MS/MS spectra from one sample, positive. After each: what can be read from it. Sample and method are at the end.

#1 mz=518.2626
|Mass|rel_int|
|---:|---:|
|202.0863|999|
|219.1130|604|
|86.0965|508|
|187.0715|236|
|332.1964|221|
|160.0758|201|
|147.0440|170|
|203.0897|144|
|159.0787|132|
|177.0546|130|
Tentative composition C25H36N5O7+. Elutes at 3.1 min.

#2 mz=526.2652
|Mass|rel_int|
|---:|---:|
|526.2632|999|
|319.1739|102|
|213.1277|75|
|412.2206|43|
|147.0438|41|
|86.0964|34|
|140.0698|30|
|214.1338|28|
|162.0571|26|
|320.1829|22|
Fragments with one fitting formula: 86.0964 C5H12N+. Commonly read as 86.0964 (leucine or isoleucine immonium), though other structures fit. Elutes at 3.0 min.

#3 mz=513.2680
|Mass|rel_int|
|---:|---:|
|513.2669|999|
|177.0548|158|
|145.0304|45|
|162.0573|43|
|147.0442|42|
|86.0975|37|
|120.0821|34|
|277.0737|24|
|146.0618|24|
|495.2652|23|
No confident match or formula. Elutes at 3.0 min.

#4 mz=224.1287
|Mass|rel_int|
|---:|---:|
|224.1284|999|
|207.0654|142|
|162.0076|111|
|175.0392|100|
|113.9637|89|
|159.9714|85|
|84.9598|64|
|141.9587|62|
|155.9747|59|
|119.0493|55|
Tentative composition C12H18NO3+. This spectrum alone may not be enough to confirm it. Elutes at 3.0 min.

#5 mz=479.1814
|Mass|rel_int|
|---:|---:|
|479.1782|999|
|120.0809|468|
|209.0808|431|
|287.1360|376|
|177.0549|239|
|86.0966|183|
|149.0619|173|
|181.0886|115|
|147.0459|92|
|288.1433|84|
Fragments with one fitting formula: 120.0809 C8H10N+, 86.0966 C5H12N+. Commonly read as 120.0809 (phenylalanine immonium), 86.0966 (leucine or isoleucine immonium), though other structures fit. Elutes at 3.0 min.

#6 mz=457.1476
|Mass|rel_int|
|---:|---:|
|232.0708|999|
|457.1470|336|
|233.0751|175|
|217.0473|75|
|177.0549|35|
C22H26NaO9+; most likely C22H26O9 as [M+Na]+. No structure assigned. Elutes at 3.0 min.
Chance of each structure for C22H26O9 [M+Na]+: COc1cc(C(=O)C(CO)Oc2c(OC)cc(C=CCO)cc2OC)cc(OC)c1O (in silico), p=0.12; COc1cc(C(O)C(CO)Oc2c(OC)cc(C=CCO)cc2OC)cc2c1OCO2 (in silico), p=0.05; none of these, p=0.83

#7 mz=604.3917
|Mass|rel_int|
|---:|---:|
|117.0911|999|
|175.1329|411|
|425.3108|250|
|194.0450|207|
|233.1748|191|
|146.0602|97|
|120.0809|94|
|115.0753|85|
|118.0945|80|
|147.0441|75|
Tentative composition C27H58NO13+. Elutes at 3.1 min.

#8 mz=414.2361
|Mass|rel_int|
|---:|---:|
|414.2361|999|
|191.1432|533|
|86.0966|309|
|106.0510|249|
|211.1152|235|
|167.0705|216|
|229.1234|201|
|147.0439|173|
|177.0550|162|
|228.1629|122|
Fragments with one fitting formula: 86.0966 C5H12N+. Commonly read as 86.0966 (leucine or isoleucine immonium), though other structures fit. Elutes at 3.1 min.

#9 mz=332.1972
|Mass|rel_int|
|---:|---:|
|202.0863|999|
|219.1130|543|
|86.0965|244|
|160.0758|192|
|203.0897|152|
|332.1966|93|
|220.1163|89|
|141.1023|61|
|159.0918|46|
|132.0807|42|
[M+H]+ of C18H25N3O3; a weak lead is COC(=O)C(Cc1c[nH]c2ccccc12)NC(=O)C(N)CC(C)C or something close to it. Elutes at 3.0 min.
Chance of each structure for C18H25N3O3 [M+H]+: COC(=O)C(Cc1c[nH]c2ccccc12)NC(=O)C(N)CC(C)C, p=0.61; CCC(C)C(N)C(=O)NC(Cc1c[nH]c2ccccc12)C(=O)OC, p=0.18; none of these, p=0.21

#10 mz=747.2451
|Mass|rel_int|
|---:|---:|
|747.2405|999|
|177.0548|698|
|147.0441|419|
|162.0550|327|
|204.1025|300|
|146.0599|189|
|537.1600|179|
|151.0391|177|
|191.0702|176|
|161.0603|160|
No confident match or formula. Elutes at 3.0 min.

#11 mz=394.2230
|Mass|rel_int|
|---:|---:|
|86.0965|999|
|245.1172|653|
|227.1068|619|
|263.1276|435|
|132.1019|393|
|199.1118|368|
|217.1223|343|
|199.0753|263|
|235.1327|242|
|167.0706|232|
C21H32NO6+; most likely C21H31NO6 as [M+H]+. No structure assigned. Elutes at 3.1 min.

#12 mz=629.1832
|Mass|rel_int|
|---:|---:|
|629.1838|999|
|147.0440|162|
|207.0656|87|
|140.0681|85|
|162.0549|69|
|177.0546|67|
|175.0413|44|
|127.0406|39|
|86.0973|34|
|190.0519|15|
Fragments with one fitting formula: 86.0973 C5H12N+. Commonly read as 86.0973 (leucine or isoleucine immonium), though other structures fit. Elutes at 3.0 min.

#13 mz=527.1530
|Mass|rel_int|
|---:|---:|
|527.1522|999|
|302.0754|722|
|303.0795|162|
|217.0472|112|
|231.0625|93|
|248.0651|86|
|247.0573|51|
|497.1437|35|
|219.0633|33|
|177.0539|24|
C25H28NaO11+; most likely C25H28O11 as [M+Na]+. No structure assigned. Elutes at 3.1 min.

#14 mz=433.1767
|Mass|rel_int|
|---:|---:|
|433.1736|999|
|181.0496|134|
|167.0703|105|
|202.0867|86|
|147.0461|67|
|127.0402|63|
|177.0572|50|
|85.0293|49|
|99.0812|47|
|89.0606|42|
Tentative composition C25H25N2O5+. Elutes at 3.1 min.

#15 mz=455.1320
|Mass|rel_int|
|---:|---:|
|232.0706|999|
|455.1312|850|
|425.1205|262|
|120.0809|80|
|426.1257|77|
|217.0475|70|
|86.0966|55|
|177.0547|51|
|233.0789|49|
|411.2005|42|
C22H24NaO9+; most likely C22H24O9 as [M+Na]+. No structure assigned. This ion alone may not settle the call. Elutes at 3.0 min.

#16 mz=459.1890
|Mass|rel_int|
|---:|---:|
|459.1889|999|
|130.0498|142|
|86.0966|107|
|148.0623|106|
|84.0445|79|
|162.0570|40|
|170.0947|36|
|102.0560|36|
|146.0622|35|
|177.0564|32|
Fragments with one fitting formula: 130.0498 C5H8NO3+, 86.0966 C5H12N+, 84.0445 C4H6NO+. Commonly read as 86.0966 (leucine or isoleucine immonium), 84.0445 (glutamate or glutamine fragment), though other structures fit. Elutes at 3.1 min.

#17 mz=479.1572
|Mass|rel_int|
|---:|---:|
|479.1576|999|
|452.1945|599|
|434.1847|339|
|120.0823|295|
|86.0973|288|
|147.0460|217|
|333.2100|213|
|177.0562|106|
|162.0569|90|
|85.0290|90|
Fragments with one fitting formula: 86.0973 C5H12N+, 85.0290 C4H5O2+. Commonly read as 86.0973 (leucine or isoleucine immonium), though other structures fit. Elutes at 3.1 min.

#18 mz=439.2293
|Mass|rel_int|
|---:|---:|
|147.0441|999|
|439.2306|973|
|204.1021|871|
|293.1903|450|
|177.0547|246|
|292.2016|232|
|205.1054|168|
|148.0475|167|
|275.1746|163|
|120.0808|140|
Fragments with one fitting formula: 120.0808 C8H10N+. Elutes at 3.0 min.

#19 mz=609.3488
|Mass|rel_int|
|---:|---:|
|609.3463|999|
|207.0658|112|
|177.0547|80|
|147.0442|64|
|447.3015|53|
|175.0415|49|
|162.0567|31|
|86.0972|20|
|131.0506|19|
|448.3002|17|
Fragments with one fitting formula: 86.0972 C5H12N+. Commonly read as 86.0972 (leucine or isoleucine immonium), though other structures fit. Elutes at 3.1 min.

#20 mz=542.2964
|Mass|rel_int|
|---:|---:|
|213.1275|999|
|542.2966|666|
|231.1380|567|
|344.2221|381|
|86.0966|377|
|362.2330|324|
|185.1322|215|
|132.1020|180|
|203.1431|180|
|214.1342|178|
Mass differences fit C6H12O6 to 362.2330. Fragments with one fitting formula: 86.0966 C5H12N+. Commonly read as 86.0966 (leucine or isoleucine immonium), though other structures fit. Elutes at 3.0 min.

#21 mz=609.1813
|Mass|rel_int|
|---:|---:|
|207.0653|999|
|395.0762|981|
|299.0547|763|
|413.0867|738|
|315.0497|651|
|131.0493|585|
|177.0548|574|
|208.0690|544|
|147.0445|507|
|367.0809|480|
C28H33O15+; most likely C28H32O15 as [M+H]+. No structure assigned. Elutes at 3.0 min.

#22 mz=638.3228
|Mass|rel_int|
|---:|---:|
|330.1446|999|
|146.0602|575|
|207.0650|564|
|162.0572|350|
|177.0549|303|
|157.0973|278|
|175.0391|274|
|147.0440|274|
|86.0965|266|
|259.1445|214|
Fragments with one fitting formula: 86.0965 C5H12N+. Commonly read as 86.0965 (leucine or isoleucine immonium), though other structures fit. Elutes at 3.0 min.

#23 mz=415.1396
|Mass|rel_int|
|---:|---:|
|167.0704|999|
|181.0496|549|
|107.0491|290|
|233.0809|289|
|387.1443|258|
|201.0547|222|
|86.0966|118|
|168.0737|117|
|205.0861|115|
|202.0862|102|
Mass differences fit CO to 387.1443. Fragments with one fitting formula: 86.0966 C5H12N+. Elutes at 3.0 min.

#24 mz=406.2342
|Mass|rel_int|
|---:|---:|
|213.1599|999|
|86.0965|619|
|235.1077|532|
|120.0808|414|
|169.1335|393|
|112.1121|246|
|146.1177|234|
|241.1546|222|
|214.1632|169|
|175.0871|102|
Tentative composition C21H32N3O5+. Elutes at 2.9 min.

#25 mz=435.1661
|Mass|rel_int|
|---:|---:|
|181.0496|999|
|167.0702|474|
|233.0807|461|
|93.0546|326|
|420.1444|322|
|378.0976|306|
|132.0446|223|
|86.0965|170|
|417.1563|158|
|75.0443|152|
Mass differences fit H2O to 417.1563. Fragments with one fitting formula: 93.0546 C3H9O3+, 86.0965 C5H12N+, 75.0443 C3H7O2+. Commonly read as 86.0965 (leucine or isoleucine immonium), though other structures fit. Elutes at 2.9 min.

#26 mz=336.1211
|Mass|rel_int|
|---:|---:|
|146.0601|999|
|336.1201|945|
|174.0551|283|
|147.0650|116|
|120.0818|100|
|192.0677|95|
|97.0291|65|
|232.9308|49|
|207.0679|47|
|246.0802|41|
Likely feruloyltyramine, COc1cc(C=CC(=O)NCCc2ccc(O)cc2)ccc1O (C18H19NO4, [M+Na]+). This ion alone may not settle the call. Elutes at 3.1 min.

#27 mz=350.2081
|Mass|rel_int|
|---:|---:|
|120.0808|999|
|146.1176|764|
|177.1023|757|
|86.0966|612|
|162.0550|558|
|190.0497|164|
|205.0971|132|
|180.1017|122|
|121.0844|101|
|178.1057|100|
C18H28N3O4+; most likely C18H27N3O4 as [M+H]+. No structure assigned. Elutes at 2.9 min.
Chance of each structure for C18H27N3O4 [M+H]+: COC(=O)C(CC(C)C)NC(=O)C(Cc1ccccc1)NC(=O)CN, p=0.25; none of these, p=0.75

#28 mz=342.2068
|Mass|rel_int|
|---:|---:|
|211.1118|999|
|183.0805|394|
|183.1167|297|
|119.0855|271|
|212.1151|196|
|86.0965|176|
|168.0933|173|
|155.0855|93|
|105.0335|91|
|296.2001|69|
Tentative composition C21H28NO3+. Elutes at 3.1 min.

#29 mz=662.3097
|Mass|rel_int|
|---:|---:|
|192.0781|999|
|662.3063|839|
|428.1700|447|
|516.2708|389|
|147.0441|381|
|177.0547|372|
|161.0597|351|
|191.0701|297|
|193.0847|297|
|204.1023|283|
Ranked ion formulas (unconfirmed): C32H50NNaO10P+ (100% of fragment height). Elutes at 2.9 min.

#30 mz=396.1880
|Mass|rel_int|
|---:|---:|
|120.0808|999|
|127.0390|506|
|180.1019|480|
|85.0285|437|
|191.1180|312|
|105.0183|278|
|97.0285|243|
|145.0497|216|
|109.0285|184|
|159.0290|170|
Tentative composition C16H30NO10+. Elutes at 3.1 min.

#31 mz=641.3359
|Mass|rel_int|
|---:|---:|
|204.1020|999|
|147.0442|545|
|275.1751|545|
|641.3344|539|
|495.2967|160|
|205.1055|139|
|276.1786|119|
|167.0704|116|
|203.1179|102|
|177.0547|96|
Ranked ion formulas (unconfirmed): C30H49N4O11+ (97% of fragment height); C34H49N4O6S+ (100% of fragment height). Elutes at 3.0 min.

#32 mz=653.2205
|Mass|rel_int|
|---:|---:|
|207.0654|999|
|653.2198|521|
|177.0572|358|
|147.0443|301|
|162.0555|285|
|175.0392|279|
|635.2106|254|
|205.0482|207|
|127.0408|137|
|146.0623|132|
Ranked ion formulas (unconfirmed): C39H33N4O4S+ (100% of fragment height). Mass differences fit H2O to 635.2106. Elutes at 3.1 min.

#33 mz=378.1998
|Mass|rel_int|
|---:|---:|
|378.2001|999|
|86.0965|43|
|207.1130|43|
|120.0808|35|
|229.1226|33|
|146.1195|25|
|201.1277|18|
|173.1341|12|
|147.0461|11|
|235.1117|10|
Fragments with one fitting formula: 120.0808 C8H10N+, 86.0965 C5H12N+. Commonly read as 120.0808 (phenylalanine immonium), 86.0965 (leucine or isoleucine immonium), though other structures fit. Elutes at 2.9 min.

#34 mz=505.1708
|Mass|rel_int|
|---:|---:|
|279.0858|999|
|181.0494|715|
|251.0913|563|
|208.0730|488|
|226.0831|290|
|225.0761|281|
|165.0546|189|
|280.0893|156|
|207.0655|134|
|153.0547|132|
Tentative composition C25H29O11+. Elutes at 3.1 min.

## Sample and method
Organism or sample type: Zea mays with Bacillus subtilis
MS platform: Q-Exactive
Preparation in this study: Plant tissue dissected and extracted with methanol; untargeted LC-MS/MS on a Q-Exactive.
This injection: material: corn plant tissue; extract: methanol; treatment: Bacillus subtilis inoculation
Project: Corn-Bacillus Interaction V
